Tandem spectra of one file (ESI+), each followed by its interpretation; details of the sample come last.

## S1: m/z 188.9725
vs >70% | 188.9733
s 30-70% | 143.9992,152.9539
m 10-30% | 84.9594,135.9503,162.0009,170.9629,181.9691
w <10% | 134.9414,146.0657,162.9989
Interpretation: Likely inorganic or metal-containing ion. This scan alone may not settle the call. Retention 61 s.

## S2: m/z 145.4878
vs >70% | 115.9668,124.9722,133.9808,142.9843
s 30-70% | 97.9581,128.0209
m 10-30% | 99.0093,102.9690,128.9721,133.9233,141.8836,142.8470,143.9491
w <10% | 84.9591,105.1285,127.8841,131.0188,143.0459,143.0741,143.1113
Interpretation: Likely inorganic or metal-containing ion. Retention 60 s.

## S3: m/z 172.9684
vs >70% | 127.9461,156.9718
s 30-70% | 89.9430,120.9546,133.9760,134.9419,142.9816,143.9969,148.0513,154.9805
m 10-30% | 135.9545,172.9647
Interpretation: Likely inorganic or metal-containing ion. This scan alone may not settle the call. Retention 47 s.

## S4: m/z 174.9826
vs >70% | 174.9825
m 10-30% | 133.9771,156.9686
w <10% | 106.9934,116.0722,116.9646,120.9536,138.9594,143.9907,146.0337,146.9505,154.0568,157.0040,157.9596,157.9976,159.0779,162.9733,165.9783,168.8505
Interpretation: Likely inorganic or metal-containing ion. This scan alone may not settle the call. Retention 55 s.

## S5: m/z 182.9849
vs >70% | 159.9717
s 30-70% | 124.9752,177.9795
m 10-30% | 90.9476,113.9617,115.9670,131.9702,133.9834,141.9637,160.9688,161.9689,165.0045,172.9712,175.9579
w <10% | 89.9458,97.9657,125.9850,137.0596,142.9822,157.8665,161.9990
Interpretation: Likely inorganic or metal-containing ion. Retention 63 s.

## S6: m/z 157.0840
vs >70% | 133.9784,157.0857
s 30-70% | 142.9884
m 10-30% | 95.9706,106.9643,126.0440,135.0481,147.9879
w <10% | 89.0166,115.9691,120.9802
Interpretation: Likely inorganic or metal-containing ion. This scan alone may not settle the call. Retention 62 s.

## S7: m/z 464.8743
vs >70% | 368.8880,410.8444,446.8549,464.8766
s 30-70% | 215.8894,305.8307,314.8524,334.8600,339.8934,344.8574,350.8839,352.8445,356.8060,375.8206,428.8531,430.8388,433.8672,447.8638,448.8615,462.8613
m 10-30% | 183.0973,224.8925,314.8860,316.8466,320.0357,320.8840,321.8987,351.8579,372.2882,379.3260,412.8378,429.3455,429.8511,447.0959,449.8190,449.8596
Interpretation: Neutral losses: 2 H2O to 428.8531, 3 H2O to 410.8444. Retention 54 s.

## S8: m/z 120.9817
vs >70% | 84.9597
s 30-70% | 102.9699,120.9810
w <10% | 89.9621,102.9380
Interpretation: Likely inorganic or metal-containing ion. This scan alone may not settle the call. Retention 55 s.

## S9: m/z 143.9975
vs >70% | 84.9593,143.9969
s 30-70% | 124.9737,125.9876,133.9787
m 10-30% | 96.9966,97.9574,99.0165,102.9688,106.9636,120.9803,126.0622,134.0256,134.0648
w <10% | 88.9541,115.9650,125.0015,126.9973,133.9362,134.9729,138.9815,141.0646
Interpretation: Likely inorganic or metal-containing ion. Retention 66 s.

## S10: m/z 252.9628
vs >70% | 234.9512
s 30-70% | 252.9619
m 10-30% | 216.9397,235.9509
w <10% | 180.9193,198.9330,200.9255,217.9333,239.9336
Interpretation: Likely inorganic or metal-containing ion. Retention 51 s.

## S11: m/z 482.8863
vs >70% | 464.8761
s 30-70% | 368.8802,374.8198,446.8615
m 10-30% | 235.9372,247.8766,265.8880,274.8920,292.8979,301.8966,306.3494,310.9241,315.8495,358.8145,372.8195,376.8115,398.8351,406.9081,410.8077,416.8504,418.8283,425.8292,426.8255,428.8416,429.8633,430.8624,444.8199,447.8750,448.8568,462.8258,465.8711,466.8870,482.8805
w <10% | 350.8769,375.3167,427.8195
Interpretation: Neutral losses: H2O to 464.8761, 2 H2O to 446.8615, C4H8 to 426.8255. Retention 65 s.

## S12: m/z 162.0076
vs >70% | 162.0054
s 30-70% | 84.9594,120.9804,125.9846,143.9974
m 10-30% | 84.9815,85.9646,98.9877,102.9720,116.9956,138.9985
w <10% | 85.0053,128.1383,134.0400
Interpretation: Likely inorganic or metal-containing ion. Retention 74 s.

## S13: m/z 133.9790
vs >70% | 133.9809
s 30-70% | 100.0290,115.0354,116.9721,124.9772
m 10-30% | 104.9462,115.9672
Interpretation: Likely inorganic or metal-containing ion. This scan alone may not settle the call. Retention 70 s.

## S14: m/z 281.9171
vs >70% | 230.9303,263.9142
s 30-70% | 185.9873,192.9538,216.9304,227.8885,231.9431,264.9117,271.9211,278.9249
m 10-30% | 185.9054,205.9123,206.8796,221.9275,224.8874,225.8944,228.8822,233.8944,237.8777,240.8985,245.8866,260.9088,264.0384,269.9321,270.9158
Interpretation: Likely inorganic or metal-containing ion. This scan alone may not settle the call. Retention 47 s.

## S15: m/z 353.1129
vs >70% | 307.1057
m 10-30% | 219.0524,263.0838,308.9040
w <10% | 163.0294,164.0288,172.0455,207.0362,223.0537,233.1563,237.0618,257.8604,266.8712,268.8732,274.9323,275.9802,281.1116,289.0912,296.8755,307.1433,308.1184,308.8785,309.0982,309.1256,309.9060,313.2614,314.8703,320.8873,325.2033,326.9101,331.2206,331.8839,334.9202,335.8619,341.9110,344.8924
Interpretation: Best ion formula, uncertain: C19H17N2O5+. Retention 65 s.
Fragment ions: 263.0838 = C16H11N2O2+ (C3H6O3 lost); 307.1057 = C18H15N2O3+ (CH2O2 lost)

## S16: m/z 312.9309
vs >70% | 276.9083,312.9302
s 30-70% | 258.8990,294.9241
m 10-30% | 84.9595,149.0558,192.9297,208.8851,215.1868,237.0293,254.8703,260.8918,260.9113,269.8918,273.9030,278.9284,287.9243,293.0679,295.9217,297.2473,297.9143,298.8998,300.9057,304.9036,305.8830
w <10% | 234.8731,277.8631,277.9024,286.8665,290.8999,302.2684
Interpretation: Likely inorganic or metal-containing ion. This scan alone may not settle the call. Retention 72 s.

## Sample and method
Organism: Homo sapiens
Instrument: maXis
This injection: clinical group: healthy; extract: ethanol-water 1:1; method: C18 reverse phase, ESI positive, maXis; material: facial skin swab
Study: Shiseido skin samples
Keywords: skin, beauty products
